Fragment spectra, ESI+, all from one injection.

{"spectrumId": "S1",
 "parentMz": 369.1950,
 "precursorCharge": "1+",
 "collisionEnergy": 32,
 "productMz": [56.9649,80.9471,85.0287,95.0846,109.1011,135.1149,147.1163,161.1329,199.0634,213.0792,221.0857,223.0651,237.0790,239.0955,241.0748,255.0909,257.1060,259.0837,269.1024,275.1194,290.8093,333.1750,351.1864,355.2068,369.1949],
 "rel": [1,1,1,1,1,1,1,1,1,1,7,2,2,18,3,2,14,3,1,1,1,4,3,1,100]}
Mass differences fit 2 H2O to 333.1750. Small ions: 161.1329 C12H17+. Ranked ion formulas (unconfirmed): C17H29N4O3S+ (score 0.37, explains 66%); C16H35O5P2+ (score 0.16, explains 63%). Retention time: 760 s.

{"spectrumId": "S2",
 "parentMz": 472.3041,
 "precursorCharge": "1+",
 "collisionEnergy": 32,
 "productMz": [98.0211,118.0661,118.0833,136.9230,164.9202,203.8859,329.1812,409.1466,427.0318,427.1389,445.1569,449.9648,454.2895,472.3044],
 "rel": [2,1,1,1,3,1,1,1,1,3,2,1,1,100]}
Ion formula C26H43NNaO5+; adduct and structure open. This ion alone may not settle the call. Retention time: 762 s.

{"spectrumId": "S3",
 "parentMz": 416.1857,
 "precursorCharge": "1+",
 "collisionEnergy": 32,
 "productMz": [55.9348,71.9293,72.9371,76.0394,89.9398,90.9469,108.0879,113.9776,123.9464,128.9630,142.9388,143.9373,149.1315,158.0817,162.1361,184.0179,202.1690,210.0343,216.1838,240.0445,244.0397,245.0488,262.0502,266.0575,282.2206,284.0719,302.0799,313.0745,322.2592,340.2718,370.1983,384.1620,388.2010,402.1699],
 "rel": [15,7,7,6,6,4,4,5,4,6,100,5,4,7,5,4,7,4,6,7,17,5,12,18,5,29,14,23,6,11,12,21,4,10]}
Small ions: 158.0817 C7H12NO3+, 76.0394 C2H6NO2+. Retention time: 760 s.

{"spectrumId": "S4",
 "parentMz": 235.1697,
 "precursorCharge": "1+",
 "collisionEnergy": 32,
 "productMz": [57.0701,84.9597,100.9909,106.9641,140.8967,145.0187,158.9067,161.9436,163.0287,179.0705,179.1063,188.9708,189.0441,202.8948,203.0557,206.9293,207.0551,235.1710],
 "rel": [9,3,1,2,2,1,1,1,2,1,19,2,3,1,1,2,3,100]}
Mass differences fit C4H8 to 179.1063. Small ions: 57.0701 C4H9+. The spectrum may be mixed. Retention time: 759 s.

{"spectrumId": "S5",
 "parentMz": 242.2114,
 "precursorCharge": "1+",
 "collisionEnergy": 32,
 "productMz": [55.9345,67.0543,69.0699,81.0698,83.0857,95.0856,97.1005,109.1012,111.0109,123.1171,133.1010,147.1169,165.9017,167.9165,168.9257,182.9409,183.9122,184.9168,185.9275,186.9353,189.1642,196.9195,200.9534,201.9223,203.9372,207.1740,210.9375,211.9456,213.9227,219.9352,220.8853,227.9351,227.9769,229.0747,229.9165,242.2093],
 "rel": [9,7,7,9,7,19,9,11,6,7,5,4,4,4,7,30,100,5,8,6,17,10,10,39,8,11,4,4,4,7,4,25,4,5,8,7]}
Ion formula probably C14H28NO2+. This ion alone may not settle the call. Some main peaks are unassigned, so the spectrum may be mixed. The spectrum may be mixed. Retention time: 759 s.

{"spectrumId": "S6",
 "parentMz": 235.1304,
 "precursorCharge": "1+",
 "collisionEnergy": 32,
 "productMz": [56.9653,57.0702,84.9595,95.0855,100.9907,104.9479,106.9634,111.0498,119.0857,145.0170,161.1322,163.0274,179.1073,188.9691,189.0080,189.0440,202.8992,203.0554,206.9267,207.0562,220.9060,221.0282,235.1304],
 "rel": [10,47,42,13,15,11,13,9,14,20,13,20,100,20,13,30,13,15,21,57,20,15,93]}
Ion formula probably C12H20NaO3+. The call may need more than this one scan. The spectrum may be mixed. Retention time: 760 s.

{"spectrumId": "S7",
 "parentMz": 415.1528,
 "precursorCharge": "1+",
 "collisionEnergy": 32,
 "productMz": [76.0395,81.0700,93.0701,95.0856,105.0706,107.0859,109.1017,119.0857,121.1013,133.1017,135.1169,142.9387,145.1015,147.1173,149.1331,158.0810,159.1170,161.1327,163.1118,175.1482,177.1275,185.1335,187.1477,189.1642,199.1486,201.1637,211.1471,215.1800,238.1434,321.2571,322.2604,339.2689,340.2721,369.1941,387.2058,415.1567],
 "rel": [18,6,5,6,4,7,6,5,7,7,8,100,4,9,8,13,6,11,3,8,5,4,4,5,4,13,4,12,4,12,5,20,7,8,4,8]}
Small ions: 161.1327 C12H17+, 159.1170 C12H15+, 158.0810 C7H12NO3+, 149.1331 C11H17+, 147.1173 C11H15+, 135.1169 C10H15+, 133.1017 C10H13+, 121.1013 C9H13+, 109.1017 C8H13+, 107.0859 C8H11+, 95.0856 C7H11+, 81.0700 C6H9+, 76.0395 C2H6NO2+. The spectrum may be mixed. Retention time: 760 s.

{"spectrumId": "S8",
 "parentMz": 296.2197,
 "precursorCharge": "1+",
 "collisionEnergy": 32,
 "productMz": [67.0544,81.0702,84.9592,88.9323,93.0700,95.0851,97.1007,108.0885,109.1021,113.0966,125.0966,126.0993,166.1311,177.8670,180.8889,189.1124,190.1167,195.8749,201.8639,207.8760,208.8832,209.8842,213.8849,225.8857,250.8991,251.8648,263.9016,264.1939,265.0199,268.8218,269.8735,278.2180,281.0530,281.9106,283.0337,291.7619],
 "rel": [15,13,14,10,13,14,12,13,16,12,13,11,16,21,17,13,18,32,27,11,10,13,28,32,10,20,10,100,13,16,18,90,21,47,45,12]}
Likely inorganic or metal-containing ion. This scan alone may not settle the call. The spectrum may be mixed. Retention time: 761 s.

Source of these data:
Species: Homo sapiens
Mass spectrometer: Thermo Q Exactive HF-X Orbitrap
Material: NIST SRM 1950 blood plasma
Run type: standard
Sample: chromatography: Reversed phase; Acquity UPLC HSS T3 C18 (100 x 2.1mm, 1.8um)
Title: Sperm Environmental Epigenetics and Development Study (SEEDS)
